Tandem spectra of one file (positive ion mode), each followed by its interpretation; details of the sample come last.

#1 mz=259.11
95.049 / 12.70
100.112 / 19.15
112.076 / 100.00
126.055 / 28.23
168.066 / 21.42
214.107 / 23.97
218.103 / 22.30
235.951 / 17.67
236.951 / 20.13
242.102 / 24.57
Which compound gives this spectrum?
By mass alone: 100.112 C6H14N+. Retention time: 88 s.

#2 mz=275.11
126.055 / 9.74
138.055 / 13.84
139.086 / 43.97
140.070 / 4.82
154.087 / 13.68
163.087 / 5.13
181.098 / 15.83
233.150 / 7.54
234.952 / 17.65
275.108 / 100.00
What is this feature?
No annotation. Retention time: 95 s.

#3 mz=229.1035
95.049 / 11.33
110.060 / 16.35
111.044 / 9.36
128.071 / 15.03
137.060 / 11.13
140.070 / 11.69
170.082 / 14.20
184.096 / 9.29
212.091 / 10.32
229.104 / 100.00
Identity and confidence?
Unassigned. Retention time: 89 s.

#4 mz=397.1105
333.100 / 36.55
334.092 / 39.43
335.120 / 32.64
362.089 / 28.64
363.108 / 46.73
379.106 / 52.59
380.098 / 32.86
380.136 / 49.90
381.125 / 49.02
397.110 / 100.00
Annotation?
Reads as metal adduct ion. Retention time: 118 s.

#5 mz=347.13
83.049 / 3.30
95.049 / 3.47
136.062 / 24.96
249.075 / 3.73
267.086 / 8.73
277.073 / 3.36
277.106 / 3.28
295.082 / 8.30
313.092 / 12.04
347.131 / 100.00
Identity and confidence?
No confident match or formula. Retention time: 72 s.

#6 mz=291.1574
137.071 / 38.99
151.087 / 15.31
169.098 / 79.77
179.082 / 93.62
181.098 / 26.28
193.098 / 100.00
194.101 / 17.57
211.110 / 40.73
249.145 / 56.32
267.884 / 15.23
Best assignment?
Unassigned. Retention time: 72 s.

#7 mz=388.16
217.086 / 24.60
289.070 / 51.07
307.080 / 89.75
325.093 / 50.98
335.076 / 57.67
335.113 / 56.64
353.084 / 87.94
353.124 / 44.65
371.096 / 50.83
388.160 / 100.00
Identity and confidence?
Unassigned. Retention time: 103 s.

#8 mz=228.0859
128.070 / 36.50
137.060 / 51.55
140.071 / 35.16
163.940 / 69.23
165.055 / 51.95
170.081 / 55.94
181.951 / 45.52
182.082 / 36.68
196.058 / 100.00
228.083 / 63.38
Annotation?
Unknown. Retention time: 92 s.

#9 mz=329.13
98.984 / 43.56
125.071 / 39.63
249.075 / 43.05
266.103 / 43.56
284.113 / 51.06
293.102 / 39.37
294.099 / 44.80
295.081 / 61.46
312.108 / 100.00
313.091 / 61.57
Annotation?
Unknown. Retention time: 117 s.

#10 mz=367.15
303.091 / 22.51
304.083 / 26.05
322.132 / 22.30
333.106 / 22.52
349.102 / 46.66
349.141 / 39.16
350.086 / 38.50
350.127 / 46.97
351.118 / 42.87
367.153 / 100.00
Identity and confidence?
Not annotated. Retention time: 90 s.

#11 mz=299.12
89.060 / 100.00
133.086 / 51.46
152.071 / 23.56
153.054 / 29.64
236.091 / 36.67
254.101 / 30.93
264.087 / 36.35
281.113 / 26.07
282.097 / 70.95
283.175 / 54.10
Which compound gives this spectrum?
Probably not a sample metabolite as such: calcium adduct ion, CaC10H27O5S+. Retention time: 118 s.

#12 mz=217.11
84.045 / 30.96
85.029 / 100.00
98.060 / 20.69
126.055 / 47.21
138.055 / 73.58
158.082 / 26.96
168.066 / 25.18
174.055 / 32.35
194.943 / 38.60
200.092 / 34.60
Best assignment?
By mass alone: 84.045 C4H6NO+. Commonly read as 84.045 (glutamate or glutamine fragment), though other structures fit. Retention time: 63 s.

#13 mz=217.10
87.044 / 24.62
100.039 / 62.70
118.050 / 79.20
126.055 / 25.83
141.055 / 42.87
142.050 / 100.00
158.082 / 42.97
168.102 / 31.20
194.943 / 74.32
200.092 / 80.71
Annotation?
By mass alone: 100.039 C4H6NO2+, 87.044 C4H7O2+. Retention time: 112 s.

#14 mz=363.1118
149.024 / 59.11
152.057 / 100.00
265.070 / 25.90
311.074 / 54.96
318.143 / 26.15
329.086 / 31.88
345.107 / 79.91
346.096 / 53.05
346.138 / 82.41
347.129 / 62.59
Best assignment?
Unassigned. Retention time: 111 s.

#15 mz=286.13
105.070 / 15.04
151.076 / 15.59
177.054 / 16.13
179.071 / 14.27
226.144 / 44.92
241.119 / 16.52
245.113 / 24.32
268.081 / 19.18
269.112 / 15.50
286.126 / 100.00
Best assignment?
By mass alone: 105.070 C8H9+. Retention time: 75 s.

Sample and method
Source given for the study: environmental samples
Acquired on: Q Exactive
Preparation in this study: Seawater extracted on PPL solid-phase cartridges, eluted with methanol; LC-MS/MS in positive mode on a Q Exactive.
Extract: PPL solid-phase extraction
Method: positive mode
Material: seawater dissolved organic matter
Title: Marine DOM Hawaii K-Bay Survey
